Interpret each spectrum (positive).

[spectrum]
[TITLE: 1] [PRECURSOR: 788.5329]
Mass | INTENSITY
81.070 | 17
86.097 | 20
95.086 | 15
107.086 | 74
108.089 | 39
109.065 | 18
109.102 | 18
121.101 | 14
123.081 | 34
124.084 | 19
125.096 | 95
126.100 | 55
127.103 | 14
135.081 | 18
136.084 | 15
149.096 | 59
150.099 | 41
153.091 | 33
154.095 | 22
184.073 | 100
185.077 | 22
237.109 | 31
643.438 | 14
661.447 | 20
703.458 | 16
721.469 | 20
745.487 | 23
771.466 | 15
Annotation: Fragments with one fitting formula: 149.096 C10H13O+, 125.096 C8H13O+, 123.081 C8H11O+, 107.086 C8H11+, 86.097 C5H12N+. No confident formula. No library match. Eluted at 800 s.

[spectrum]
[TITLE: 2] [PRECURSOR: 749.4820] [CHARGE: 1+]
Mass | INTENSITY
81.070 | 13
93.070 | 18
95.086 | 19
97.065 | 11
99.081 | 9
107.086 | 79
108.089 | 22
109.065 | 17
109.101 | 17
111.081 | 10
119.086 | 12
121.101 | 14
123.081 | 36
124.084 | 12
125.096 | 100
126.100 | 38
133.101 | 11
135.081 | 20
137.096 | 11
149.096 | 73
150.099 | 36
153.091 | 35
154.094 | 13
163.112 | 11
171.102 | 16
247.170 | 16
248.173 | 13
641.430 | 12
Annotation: Best ion formula, uncertain: C42H69O11+. This scan alone may not settle the call. Eluted at 806 s.

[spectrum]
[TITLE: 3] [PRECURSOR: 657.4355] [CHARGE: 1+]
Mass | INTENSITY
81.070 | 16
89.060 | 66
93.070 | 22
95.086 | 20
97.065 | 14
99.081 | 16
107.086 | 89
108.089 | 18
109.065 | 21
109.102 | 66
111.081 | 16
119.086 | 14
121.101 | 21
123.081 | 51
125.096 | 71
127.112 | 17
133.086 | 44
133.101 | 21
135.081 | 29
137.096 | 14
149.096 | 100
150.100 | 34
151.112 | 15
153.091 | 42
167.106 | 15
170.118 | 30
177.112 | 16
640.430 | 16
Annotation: Peaks explained: 149.096 C10H13O+, 125.096 C8H13O+, 107.086 C8H11+. Tentatively C=CC=CCCC1OC2CCC3(C)OC4C(O)CC5(C)OC(CCC=C(C)C(C)=CC=O)C(C)CC5OC4CC3OC2CCC1(C)O or a related isomer (C39H60O8, [M+H]+). Eluted at 811 s.
Candidates for C39H60O8 [M+H]+, with the chance of each: C=CC=CCCC1OC2CCC3(C)OC4C(O)CC5(C)OC(CCC=C(C)C(C)=CC=O)C(C)CC5OC4CC3OC2CCC1(C)O: 15%; C=CC=CCCC1CC(C)(O)CC2OC3CC4OC5CC(C)C(CCC=C(C)C(C)=CC=O)OC5(C)CC(O)C4OC3(C)CCC2O1: 10%; not listed: 75%

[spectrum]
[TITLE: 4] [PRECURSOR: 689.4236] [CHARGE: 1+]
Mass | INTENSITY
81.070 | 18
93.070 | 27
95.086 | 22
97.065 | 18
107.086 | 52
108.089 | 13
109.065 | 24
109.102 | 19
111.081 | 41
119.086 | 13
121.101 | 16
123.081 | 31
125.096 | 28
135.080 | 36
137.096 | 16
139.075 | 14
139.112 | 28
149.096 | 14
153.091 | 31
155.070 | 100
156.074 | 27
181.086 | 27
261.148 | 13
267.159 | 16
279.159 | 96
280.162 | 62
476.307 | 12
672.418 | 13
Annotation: Fragments with one fitting formula: 155.070 C8H11O3+, 135.080 C9H11O+, 123.081 C8H11O+, 111.081 C7H11O+, 107.086 C8H11+. No confident formula. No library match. Eluted at 811 s.

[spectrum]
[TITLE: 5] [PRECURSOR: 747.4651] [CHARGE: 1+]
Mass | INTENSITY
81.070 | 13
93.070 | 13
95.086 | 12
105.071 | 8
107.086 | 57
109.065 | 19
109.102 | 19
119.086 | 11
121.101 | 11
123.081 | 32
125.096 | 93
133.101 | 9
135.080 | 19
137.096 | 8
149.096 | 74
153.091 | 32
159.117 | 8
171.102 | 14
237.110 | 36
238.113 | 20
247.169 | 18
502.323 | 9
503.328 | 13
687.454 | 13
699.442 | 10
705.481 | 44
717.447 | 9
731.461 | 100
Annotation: Best ion formula, uncertain: C40H68NaO11+. This ion alone may not settle the call. Eluted at 813 s.

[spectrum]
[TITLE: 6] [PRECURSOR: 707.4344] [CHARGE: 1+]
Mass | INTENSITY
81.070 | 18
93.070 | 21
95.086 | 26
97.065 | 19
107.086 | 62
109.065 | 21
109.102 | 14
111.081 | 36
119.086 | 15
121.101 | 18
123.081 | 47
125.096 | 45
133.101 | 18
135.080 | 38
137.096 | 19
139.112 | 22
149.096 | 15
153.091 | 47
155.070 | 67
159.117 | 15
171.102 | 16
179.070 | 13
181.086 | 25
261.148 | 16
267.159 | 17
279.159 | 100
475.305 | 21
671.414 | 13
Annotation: Mass differences fit 2 H2O to 671.414. Fragments with one fitting formula: 155.070 C8H11O3+, 135.080 C9H11O+, 125.096 C8H13O+, 123.081 C8H11O+, 107.086 C8H11+. Candidate ion formulas, none certain: C39H63O11+, score 0.10; C37H64NaO11+, score 0.09. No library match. Eluted at 821 s.

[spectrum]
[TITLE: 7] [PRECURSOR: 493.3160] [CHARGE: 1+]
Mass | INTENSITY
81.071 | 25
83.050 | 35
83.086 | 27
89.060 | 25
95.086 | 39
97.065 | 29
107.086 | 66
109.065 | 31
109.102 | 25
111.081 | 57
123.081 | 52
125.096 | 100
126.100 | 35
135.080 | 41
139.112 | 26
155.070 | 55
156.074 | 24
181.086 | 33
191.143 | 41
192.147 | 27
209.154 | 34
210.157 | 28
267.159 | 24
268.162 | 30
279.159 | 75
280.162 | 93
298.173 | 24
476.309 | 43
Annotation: Fragments with one fitting formula: 155.070 C8H11O3+, 125.096 C8H13O+, 123.081 C8H11O+, 111.081 C7H11O+, 107.086 C8H11+. No confident formula. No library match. Eluted at 823 s.

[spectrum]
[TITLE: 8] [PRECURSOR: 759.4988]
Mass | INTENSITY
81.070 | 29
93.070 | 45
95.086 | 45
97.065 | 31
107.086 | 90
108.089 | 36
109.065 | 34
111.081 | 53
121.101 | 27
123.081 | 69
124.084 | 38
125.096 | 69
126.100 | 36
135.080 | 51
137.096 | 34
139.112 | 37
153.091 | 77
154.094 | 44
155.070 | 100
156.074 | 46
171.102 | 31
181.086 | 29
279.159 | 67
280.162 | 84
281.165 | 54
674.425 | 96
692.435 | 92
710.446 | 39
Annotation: Ion C39H71N2O12+, likely [M+NH4]+ of C39H67NO12; structure open. Eluted at 825 s.

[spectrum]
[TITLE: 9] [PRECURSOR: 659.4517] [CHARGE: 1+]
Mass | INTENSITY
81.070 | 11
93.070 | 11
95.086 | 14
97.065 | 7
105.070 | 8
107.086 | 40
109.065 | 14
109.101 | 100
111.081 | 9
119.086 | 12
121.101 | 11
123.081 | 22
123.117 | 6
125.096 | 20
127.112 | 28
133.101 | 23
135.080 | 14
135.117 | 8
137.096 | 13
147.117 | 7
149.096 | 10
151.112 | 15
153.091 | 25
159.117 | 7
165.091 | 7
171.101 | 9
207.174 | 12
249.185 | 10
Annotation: [M+H]+ of C39H62O8; best candidate, uncertain: C=CC=CCCC1OC2CCC3(C)OC4C(O)CC5(C)OC(CCC=C(C)C(C)=CCO)C(C)CC5OC4CC3OC2CCC1(C)O. Eluted at 827 s.
Candidates for C39H62O8 [M+H]+, with the chance of each: C=CC=CCCC1OC2CCC3(C)OC4C(O)CC5(C)OC(CCC=C(C)C(C)=CCO)C(C)CC5OC4CC3OC2CCC1(C)O: 58%; not listed: 42%

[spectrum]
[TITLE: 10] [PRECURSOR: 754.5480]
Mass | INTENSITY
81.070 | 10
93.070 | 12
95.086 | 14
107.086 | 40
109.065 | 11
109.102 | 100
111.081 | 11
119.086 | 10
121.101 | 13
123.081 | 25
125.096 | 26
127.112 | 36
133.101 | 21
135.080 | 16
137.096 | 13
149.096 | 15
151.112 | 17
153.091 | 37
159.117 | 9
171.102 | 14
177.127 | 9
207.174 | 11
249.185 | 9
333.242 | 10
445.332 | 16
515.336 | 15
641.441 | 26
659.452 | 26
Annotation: Best ion formula, uncertain: C42H76NO10+. Eluted at 832 s.

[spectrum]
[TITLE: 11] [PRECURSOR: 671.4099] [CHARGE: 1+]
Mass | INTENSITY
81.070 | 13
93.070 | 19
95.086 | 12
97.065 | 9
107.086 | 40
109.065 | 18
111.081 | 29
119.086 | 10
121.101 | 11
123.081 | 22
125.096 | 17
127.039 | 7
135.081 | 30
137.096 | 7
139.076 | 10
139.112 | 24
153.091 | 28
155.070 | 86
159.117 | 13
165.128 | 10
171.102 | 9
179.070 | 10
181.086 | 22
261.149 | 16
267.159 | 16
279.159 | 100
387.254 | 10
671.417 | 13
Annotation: Fragments with one fitting formula: 155.070 C8H11O3+, 139.112 C9H15O+, 135.081 C9H11O+, 111.081 C7H11O+, 107.086 C8H11+. Candidate ion formulas, none certain: C46H55O4+, score 0.49. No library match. Eluted at 832 s.

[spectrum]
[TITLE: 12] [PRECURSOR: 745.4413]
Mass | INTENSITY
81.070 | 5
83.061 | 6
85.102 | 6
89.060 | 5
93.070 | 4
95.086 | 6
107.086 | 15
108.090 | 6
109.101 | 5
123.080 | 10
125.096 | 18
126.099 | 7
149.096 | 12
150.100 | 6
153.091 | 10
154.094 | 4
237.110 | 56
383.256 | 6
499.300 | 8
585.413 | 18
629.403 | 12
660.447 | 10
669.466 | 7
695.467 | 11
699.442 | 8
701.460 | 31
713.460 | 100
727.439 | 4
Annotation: Fragments with one fitting formula: 153.091 C9H13O2+, 149.096 C10H13O+, 125.096 C8H13O+, 123.080 C8H11O+, 107.086 C8H11+. No confident formula. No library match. Eluted at 833 s.

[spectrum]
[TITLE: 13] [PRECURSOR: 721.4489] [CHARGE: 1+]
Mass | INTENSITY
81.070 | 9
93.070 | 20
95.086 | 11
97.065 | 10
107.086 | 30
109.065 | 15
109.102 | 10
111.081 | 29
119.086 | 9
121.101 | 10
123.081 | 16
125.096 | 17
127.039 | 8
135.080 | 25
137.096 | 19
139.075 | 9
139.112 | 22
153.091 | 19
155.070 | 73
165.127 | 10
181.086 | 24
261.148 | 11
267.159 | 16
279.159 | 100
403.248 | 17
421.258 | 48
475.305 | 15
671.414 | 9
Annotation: Best ion formula, uncertain: C40H65O11+. Eluted at 834 s.

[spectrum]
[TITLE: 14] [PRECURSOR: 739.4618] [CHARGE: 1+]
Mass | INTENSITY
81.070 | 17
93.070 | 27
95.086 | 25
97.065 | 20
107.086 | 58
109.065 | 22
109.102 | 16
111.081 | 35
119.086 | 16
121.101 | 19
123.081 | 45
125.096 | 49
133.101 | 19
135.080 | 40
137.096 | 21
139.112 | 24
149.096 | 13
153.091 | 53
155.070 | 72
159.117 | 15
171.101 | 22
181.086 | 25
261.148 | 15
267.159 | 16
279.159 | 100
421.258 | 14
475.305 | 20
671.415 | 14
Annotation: Ion C40H67O12+, likely [M+H]+ of C40H66O12; structure open. Eluted at 834 s.

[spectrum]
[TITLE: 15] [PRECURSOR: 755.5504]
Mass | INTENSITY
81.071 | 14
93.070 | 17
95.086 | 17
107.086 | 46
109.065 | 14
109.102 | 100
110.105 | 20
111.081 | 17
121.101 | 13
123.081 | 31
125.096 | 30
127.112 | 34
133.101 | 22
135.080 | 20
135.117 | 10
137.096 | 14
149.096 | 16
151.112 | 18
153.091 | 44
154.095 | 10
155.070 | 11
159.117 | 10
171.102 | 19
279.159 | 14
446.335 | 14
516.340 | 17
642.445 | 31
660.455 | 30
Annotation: Fragments with one fitting formula: 127.112 C8H15O+, 125.096 C8H13O+, 123.081 C8H11O+, 109.102 C8H13+, 107.086 C8H11+. No confident formula. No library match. Eluted at 834 s.

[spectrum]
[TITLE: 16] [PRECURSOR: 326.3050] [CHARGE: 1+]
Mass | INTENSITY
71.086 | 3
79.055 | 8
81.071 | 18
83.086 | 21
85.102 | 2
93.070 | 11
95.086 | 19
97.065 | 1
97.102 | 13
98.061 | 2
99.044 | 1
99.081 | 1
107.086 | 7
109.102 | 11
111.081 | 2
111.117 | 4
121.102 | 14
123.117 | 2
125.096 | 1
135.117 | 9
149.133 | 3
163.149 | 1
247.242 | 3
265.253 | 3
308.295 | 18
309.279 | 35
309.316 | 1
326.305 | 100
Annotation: Mass differences fit NH3 to 309.279, H2O to 308.295. Tentatively the lipid NAE 18:1 (C20H39NO2, [M+H]+). Eluted at 837 s.

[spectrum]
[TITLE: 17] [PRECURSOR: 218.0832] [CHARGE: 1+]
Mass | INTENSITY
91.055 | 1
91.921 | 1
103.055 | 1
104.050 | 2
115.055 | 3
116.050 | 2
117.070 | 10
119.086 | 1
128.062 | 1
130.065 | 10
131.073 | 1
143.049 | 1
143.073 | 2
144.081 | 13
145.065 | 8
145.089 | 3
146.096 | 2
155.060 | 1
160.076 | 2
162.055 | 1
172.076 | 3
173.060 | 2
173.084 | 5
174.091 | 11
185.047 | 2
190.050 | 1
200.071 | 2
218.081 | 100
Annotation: Fragments with one fitting formula: 130.065 C9H8N+, 117.070 C9H9+, 116.050 C8H6N+, 115.055 C9H7+, 104.050 C7H6N+. Commonly read as 130.065 (indole methylene), though other structures fit. No confident formula. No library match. Eluted at 843 s.

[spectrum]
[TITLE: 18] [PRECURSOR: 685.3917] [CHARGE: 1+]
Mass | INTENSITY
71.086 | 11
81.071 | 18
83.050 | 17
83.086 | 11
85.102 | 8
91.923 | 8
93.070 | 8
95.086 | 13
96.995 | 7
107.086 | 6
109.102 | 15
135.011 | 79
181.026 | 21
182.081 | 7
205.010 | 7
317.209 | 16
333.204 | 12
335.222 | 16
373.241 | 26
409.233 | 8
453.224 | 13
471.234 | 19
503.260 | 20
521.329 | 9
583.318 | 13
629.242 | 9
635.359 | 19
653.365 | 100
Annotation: Mass differences fit CH4O to 653.365. Fragment formulas: 653.365 C36H54NaO9+, 181.026 C10H6NaO2+. Ion C37H58NaO10+, likely [M+Na]+ of C37H58O10; structure open. Eluted at 846 s.

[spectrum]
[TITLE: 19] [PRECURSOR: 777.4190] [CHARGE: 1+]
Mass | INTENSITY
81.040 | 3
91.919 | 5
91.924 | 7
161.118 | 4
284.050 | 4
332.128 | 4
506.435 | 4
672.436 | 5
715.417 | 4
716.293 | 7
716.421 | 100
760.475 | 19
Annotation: Best ion formula, uncertain: C40H66KO12+. This ion alone may not settle the call. Eluted at 851 s.

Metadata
Acquired on: Q Exactive
Sample: medium: modified MYM agar; run type: medium control; extract: ethyl acetate
Dataset: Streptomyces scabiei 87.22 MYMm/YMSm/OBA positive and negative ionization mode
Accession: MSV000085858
